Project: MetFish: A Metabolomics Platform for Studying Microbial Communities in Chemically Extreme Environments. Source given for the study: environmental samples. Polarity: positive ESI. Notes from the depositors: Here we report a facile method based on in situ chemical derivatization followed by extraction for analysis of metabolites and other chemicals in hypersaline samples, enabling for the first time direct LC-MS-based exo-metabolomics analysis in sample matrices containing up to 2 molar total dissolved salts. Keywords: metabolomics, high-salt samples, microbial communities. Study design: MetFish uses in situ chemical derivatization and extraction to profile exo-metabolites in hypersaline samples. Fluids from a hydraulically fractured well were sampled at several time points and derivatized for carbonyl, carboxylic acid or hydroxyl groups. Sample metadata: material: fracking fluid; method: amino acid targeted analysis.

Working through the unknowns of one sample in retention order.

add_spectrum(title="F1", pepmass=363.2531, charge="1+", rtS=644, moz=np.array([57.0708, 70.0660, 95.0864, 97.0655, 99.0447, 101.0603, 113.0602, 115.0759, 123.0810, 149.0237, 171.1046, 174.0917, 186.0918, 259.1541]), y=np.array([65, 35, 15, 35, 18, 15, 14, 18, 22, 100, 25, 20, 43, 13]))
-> Low-mass fragments fit 123.0810 C8H11O+, 115.0759 C6H11O2+, 101.0603 C5H9O2+, 99.0447 C5H7O2+, 97.0655 C6H9O+, 95.0864 C7H11+, 70.0660 C4H8N+, 57.0708 C4H9+.

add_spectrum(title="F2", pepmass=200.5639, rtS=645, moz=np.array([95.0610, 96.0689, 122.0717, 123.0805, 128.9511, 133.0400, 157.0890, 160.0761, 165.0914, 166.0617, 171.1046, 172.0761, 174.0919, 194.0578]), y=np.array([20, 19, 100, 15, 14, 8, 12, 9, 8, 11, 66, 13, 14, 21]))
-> Unknown.

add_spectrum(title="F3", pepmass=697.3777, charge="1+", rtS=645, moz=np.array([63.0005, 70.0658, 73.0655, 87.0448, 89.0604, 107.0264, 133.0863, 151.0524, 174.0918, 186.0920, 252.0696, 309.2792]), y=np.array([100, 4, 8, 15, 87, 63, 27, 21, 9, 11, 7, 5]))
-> Low-mass fragments fit 89.0604 C4H9O2+, 87.0448 C4H7O2+, 73.0655 C4H9O+.

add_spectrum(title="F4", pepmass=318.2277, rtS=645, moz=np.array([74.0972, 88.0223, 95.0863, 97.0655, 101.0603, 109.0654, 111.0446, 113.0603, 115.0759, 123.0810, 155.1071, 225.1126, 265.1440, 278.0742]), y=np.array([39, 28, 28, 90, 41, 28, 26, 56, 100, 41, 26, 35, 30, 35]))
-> Fragments: 123.0810 C8H11O+, 115.0759 C6H11O2+, 113.0603 C6H9O2+, 101.0603 C5H9O2+, 97.0655 C6H9O+, 74.0972 C4H12N+. Best ion formula, uncertain: C16H32NO5+. Estimated probability 0.57.

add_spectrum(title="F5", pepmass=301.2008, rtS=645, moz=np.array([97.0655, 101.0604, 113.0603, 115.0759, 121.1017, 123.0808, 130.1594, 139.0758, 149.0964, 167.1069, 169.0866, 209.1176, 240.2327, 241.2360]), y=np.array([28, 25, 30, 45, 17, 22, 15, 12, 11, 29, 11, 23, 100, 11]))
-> Low-mass fragments fit 130.1594 C8H20N+, 123.0808 C8H11O+, 121.1017 C9H13+, 115.0759 C6H11O2+, 113.0603 C6H9O2+, 101.0604 C5H9O2+, 97.0655 C6H9O+.

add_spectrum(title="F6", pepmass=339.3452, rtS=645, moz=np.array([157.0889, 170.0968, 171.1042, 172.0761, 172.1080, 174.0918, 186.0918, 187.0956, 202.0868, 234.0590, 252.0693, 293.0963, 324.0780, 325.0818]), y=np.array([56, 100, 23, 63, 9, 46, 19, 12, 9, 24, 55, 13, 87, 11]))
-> No annotation.

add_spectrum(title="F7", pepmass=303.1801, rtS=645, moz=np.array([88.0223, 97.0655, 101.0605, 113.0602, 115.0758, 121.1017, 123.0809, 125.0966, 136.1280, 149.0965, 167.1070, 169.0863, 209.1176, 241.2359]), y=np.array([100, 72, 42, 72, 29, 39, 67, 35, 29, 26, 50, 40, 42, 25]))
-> Fragments: 209.1176 C12H17O3+, 167.1070 C10H15O2+, 123.0809 C8H11O+, 113.0602 C6H9O2+, 101.0605 C5H9O2+, 97.0655 C6H9O+. Best ion formula, uncertain: C15H27O6+. Estimated probability 0.72.

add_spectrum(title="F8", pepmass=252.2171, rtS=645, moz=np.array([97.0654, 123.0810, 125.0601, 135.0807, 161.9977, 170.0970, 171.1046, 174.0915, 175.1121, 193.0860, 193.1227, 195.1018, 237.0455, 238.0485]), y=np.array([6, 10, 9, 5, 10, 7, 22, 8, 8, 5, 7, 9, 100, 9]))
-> Best ion formula, uncertain: C12H30NO4+. The call may need more than this one scan.
